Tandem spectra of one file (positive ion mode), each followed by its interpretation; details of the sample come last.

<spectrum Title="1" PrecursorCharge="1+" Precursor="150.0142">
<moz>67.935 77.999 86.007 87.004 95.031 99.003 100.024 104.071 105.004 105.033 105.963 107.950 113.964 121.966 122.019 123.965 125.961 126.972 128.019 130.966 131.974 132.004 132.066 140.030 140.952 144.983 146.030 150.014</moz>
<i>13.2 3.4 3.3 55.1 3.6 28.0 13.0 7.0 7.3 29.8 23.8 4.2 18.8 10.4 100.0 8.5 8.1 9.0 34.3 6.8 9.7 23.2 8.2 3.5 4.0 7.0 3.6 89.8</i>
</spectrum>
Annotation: Neutral losses: H2O to 132.004, CO to 122.019. No formula scored well. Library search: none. RT = 3.2 min

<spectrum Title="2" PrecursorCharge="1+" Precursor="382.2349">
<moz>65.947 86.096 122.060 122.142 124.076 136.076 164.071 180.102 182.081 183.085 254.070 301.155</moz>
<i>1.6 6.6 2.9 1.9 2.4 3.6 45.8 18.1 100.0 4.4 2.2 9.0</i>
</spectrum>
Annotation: By mass alone: 86.096 C5H12N+. Tentative formulas, best first: C19H32N3O5+, score 0.13. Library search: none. RT = 3.2 min

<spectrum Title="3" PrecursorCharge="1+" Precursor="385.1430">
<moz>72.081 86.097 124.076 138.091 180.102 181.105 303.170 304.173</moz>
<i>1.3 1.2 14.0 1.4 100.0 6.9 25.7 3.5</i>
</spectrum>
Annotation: Tentative formulas, best first: C17H25N2O6S+, score 0.74. The first would be C17H24N2O6S as [M+H]+. Assuming C17H25N2O6S+: main product ions: 303.170 C17H23N2O3+, 180.102 C10H14NO2+, 124.076 C7H10NO+. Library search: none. RT = 3.2 min

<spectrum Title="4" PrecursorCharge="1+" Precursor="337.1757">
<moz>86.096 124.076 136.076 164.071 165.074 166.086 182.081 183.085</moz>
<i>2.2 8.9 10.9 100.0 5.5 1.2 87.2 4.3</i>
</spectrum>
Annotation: Best ion formula, uncertain: C17H25N2O5+. Another ion of the same compound would help confirm this. RT = 3.2 min.
Fragment ions: 124.076: C7H10NO+ | 136.076: C8H10NO+ | 164.071: C9H10NO2+ | 182.081: C9H12NO3+

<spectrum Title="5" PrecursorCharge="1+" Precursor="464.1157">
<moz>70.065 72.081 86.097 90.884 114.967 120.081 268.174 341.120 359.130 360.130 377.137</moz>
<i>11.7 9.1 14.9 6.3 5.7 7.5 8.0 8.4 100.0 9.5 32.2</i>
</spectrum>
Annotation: By mass alone: 120.081 C8H10N+, 86.097 C5H12N+, 72.081 C4H10N+, 70.065 C4H8N+. No formula scored well. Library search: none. RT = 3.2 min

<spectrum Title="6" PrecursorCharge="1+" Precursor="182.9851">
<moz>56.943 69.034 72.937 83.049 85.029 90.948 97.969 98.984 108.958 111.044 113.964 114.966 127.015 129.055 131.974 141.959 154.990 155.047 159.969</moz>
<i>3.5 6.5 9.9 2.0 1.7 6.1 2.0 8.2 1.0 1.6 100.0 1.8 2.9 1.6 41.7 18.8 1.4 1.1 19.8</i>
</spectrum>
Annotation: Reads as inorganic or metal-containing ion. RT = 3.2 min

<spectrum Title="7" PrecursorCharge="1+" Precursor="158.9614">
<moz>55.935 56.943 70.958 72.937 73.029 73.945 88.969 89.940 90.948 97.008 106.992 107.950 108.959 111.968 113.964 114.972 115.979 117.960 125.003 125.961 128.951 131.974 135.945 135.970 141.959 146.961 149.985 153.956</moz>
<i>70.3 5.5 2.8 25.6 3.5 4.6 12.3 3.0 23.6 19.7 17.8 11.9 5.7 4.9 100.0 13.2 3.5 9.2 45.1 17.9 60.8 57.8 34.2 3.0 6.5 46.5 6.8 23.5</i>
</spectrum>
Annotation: Reads as inorganic or metal-containing ion. RT = 3.2 min

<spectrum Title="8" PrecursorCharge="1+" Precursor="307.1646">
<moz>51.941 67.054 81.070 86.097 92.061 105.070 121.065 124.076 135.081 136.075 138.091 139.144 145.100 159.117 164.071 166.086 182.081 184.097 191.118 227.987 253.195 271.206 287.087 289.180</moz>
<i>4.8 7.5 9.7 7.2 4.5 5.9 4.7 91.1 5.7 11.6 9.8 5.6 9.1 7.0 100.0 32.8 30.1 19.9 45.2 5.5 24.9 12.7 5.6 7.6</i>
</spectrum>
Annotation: Best ion formula, uncertain: C16H23N2O4+. This scan alone may not settle the call. RT = 3.2 min.
Fragment ions: 67.054: C5H7+ | 81.070: C6H9+ | 86.097: C5H12N+ | 105.070: C8H9+ | 121.065: C8H9O+ | 124.076: C7H10NO+ | 135.081: C9H11O+ | 136.075: C8H10NO+ | 138.091: C8H12NO+ | 145.100: C11H13+ | 159.117: C12H15+ | 164.071: C9H10NO2+ | 166.086: C9H12NO2+ | 182.081: C9H12NO3+ | 184.097: C9H14NO3+ | 191.118: C11H15N2O+

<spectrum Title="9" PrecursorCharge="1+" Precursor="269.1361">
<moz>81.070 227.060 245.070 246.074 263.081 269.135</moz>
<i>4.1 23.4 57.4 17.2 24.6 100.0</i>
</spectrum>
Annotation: Composition C12H22NaO5+; not identified further. Another ion of the same compound would help confirm this. Some main peaks are unassigned, so the spectrum may be mixed. RT = 3.2 min

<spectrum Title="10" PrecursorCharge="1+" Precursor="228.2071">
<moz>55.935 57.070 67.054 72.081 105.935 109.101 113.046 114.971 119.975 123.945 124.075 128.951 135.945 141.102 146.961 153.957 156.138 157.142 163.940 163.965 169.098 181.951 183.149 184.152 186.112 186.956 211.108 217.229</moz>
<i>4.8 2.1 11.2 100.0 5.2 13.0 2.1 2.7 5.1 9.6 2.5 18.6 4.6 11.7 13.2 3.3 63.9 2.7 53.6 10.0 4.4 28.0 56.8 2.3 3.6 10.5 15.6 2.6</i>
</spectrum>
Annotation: Best ion formula, uncertain: C12H26N3O+. This scan alone may not settle the call. RT = 3.3 min.
Fragment ions: 67.054: C5H7+ | 72.081: C4H10N+ | 109.101: C8H13+ | 141.102: C7H13N2O+ loss of C5H13N | 156.138: C9H18NO+ loss of C3H8N2 | 183.149: C10H19N2O+ loss of C2H7N

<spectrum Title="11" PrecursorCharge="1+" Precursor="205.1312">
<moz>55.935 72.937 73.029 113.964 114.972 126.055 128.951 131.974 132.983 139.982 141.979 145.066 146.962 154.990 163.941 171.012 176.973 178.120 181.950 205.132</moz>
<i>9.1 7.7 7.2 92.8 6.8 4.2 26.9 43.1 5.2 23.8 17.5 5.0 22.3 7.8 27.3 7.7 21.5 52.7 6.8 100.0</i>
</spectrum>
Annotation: Best ion formula, uncertain: C10H18N2NaO+. Some main peaks are unassigned, so the spectrum may be mixed. RT = 3.3 min

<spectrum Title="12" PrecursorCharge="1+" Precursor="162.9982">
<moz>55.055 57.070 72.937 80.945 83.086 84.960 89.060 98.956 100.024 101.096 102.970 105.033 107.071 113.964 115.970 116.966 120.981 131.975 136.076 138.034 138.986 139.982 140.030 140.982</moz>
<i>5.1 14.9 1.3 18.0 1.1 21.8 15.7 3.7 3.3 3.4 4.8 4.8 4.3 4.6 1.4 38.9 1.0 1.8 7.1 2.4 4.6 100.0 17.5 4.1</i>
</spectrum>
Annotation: Reads as inorganic or metal-containing ion. RT = 3.3 min

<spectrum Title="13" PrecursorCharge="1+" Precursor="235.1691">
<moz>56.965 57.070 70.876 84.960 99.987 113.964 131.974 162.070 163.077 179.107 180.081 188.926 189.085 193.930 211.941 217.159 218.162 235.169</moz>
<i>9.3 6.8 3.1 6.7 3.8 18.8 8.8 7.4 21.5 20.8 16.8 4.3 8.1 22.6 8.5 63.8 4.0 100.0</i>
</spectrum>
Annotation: Composition C15H23O2+; not identified further. RT = 3.4 min

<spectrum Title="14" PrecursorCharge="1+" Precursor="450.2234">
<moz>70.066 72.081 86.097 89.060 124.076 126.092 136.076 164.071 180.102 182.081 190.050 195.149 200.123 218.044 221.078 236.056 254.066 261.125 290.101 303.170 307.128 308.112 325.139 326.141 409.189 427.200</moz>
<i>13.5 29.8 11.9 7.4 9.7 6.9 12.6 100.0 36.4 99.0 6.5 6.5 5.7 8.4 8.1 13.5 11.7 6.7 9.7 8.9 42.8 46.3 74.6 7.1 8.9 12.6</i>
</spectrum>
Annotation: Best ion formula, uncertain: C22H32N3O7+. RT = 3.4 min.
Fragment ions: 70.066: C4H8N+ | 72.081: C4H10N+ | 86.097: C5H12N+ | 89.060: C4H9O2+ | 124.076: C7H10NO+ | 126.092: C7H12NO+ | 136.076: C8H10NO+ | 164.071: C9H10NO2+ | 180.102: C10H14NO2+ | 182.081: C9H12NO3+ | 190.050: C10H8NO3+ | 195.149: C11H19N2O+ | 236.056: C11H10NO5+ | 254.066: C11H12NO6+ | 290.101: C15H16NO5+ | 303.170: C17H23N2O3+ | 307.128: C15H19N2O5+ | 308.112: C15H18NO6+ | 325.139: C15H21N2O6+

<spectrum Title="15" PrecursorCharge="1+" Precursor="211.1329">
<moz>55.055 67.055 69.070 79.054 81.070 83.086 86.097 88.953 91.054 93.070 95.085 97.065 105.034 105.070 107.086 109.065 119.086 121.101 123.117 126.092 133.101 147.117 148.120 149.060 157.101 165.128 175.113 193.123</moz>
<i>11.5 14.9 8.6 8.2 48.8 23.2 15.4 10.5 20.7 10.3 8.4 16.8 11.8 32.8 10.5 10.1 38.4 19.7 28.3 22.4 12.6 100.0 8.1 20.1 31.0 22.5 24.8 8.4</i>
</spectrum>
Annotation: Neutral losses: 2 H2O to 175.113, CH2O2 to 165.128, 3 H2O to 157.101, CH2O2 + H2O to 147.117. By mass alone: 165.128 C11H17O+, 147.117 C11H15+, 133.101 C10H13+, 123.117 C9H15+, 121.101 C9H13+, 119.086 C9H11+, 109.065 C7H9O+, 107.086 C8H11+, 105.070 C8H9+, 97.065 C6H9O+, 95.085 C7H11+, 93.070 C7H9+, 91.054 C7H7+, 86.097 C5H12N+, 83.086 C6H11+, 81.070 C6H9+, 79.054 C6H7+, 69.070 C5H9+, 67.055 C5H7+, 55.055 C4H7+. No formula scored well. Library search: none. RT = 3.4 min

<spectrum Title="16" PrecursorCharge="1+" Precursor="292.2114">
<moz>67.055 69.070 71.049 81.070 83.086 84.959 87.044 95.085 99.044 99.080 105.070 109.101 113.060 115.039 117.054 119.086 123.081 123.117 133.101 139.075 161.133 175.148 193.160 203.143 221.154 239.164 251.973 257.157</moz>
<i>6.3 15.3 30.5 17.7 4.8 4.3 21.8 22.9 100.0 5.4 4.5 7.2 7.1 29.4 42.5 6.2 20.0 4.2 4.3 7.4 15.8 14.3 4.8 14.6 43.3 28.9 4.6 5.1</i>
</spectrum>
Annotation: Tentatively the lipid FA 14:1;O3 (C14H26O5, [M+NH4]+). RT = 3.4 min.
Fragment ions: 67.055: C5H7+ | 69.070: C5H9+ | 71.049: C4H7O+ | 81.070: C6H9+ | 83.086: C6H11+ | 87.044: C4H7O2+ | 95.085: C7H11+ | 99.044: C5H7O2+ | 99.080: C6H11O+ | 105.070: C8H9+ | 109.101: C8H13+ | 113.060: C6H9O2+ | 115.039: C5H7O3+ | 117.054: C5H9O3+ | 119.086: C9H11+ | 123.081: C8H11O+ | 123.117: C9H15+ | 133.101: C10H13+ | 139.075: C8H11O2+ | 161.133: C12H17+ | 175.148: C13H19+ | 203.143: C14H19O+ loss of H11NO4 | 221.154: C14H21O2+ loss of H9NO3 | 239.164: C14H23O3+ loss of 2 H2O + NH3

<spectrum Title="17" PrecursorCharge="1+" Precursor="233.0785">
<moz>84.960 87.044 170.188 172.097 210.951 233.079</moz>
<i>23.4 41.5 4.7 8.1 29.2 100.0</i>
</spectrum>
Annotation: C11H14NaO4+; most likely C11H14O4 as [M+Na]+. No structure assigned. RT = 3.4 min

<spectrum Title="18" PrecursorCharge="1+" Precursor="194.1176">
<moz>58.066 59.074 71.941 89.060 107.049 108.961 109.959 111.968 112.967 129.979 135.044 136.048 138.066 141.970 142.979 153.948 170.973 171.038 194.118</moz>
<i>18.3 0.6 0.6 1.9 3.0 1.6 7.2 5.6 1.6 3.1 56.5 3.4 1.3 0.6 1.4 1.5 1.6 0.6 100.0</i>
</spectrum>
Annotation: Composition C11H16NO2+; not identified further. This scan alone may not settle the call. RT = 3.4 min.
Chance of each structure for C11H16NO2 [M]+: (4-carboxyphenyl)methyl-trimethylazanium, C[N+](C)(C)Cc1ccc(C(=O)O)cc1, p=0.14 | something else, p=0.86
Fragment ions: 58.066: C3H8N+ | 107.049: C7H7O+ loss of C4H9NO | 135.044: C8H7O2+ loss of C3H9N | 194.118: C11H16NO2+ (precursor)

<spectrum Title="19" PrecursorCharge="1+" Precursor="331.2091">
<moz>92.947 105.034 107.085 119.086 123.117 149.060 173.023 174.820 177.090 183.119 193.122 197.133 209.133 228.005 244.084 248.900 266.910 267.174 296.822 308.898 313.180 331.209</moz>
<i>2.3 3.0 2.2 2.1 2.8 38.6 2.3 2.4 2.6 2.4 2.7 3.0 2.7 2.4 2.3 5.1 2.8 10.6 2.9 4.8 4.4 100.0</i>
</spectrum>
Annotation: Composition C15H32NaO6+; not identified further. Another ion of the same compound would help confirm this. RT = 3.4 min

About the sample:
Species: Mus musculus
Acquired on: Q Exactive
Preparation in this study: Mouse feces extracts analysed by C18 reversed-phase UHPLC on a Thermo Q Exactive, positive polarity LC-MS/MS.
Medium: high-fat diet
Material: feces
Genotype: wild type
Title: SEED - Fpr1
Tags: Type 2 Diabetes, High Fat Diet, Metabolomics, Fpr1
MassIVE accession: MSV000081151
